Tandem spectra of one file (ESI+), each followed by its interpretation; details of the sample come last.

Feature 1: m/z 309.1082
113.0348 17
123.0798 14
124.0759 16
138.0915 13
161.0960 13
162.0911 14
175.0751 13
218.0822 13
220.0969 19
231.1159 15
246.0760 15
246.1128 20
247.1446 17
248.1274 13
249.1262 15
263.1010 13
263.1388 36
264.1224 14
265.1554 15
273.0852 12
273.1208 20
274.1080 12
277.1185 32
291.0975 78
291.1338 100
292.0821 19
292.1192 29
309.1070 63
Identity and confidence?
Tentative composition C14H17N2O6+. RT 181 s.

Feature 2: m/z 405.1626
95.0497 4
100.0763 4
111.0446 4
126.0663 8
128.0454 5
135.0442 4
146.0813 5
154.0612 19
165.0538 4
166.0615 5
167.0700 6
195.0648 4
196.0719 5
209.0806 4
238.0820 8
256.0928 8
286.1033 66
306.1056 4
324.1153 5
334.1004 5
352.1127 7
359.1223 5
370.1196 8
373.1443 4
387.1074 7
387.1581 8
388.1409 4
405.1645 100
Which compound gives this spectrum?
Small ions: 154.0612 C6H8N3O2+, 146.0813 C6H12NO3+, 126.0663 C5H8N3O+, 111.0446 C6H7O2+, 100.0763 C5H10NO+, 95.0497 C6H7O+. No confident formula. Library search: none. RT 183 s.

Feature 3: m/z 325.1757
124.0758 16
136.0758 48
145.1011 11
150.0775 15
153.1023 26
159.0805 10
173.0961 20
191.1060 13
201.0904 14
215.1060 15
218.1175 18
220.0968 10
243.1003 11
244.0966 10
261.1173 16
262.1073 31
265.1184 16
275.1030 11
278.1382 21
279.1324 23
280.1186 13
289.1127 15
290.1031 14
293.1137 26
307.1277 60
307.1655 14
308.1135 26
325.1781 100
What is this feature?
Likely metal adduct ion. (p = 0.51). RT 187 s.

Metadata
Source given for the study: environmental samples
MS platform: Q Exactive
Preparation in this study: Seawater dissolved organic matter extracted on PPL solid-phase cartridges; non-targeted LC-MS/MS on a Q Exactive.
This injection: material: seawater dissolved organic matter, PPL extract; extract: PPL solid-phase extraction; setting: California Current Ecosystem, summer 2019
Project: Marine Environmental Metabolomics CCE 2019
